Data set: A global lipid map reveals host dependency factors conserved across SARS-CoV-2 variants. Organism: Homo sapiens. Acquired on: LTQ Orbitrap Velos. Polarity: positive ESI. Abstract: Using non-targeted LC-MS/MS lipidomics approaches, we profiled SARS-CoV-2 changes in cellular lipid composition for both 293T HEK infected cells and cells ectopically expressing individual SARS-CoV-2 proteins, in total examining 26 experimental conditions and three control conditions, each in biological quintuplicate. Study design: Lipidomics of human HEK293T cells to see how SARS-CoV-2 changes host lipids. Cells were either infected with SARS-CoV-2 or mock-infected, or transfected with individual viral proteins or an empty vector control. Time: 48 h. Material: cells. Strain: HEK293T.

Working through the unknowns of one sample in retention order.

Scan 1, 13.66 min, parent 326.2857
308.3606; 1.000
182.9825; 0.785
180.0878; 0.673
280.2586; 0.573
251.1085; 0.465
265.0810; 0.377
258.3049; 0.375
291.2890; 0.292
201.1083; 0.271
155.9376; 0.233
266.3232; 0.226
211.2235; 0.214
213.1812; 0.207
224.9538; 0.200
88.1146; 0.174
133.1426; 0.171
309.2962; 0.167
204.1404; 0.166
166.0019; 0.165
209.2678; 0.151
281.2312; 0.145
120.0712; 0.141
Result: Ion formula probably C23H36N+. This scan alone may not settle the call. Much of the strong signal is not assigned to this ion.

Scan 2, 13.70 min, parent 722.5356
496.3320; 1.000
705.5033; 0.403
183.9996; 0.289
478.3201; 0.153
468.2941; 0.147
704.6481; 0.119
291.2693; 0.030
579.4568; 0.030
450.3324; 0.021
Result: Ion formula probably C38H77NO9P+. This scan alone may not settle the call. Much of the strong signal is not assigned to this ion.

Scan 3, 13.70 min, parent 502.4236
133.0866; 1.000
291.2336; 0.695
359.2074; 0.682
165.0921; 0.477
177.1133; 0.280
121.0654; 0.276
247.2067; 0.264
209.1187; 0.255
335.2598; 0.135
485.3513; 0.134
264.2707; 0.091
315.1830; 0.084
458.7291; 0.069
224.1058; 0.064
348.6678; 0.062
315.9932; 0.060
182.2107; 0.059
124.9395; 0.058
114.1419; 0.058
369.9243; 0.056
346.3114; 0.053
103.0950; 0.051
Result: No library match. Formula: undetermined. By mass alone: 165.0921 C10H13O2+, 133.0866 C6H13O3+, 121.0654 C8H9O+. Commonly read as 133.0866 (polyethylene glycol unit), though other structures fit.

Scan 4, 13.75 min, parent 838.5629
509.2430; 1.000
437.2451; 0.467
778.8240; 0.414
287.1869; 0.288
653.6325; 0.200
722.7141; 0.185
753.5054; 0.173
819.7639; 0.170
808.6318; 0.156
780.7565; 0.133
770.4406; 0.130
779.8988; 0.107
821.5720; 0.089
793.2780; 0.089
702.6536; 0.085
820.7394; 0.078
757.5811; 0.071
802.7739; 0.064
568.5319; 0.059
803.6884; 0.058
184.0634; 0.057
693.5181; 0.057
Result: Ion formula probably C46H81NO10P+.

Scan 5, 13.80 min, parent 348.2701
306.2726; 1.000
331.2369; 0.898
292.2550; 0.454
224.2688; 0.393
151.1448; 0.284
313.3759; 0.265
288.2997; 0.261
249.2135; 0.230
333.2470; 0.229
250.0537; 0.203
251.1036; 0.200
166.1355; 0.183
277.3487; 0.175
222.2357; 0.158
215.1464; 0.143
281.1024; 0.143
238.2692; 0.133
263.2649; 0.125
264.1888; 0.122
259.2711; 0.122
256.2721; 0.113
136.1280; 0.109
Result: Ion formula C25H34N+; adduct and structure open. This scan alone may not settle the call. Much of the strong signal is not assigned to this ion.

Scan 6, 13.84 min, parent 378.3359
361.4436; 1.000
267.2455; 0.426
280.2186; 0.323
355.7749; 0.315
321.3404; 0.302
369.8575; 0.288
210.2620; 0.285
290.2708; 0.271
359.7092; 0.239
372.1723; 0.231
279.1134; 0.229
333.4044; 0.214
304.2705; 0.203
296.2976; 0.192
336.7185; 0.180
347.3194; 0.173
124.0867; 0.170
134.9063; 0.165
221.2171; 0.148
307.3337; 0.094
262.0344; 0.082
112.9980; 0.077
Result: Ion formula C22H45NNaO2+; adduct and structure open. Another ion of the same compound would help confirm this. Much of the strong signal is not assigned to this ion.

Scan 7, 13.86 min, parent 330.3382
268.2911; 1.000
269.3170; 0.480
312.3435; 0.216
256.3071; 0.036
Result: Ion formula probably C20H44NO2+. Much of the strong signal is not assigned to this ion.

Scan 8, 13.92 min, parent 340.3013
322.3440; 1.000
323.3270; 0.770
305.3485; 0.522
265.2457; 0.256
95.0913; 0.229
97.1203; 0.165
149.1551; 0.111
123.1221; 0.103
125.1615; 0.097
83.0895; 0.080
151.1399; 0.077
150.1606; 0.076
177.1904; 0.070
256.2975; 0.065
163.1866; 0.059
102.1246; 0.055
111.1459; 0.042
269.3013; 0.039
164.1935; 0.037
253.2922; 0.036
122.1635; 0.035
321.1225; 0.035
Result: Ion formula probably C24H38N+. This scan alone may not settle the call. Much of the strong signal is not assigned to this ion.
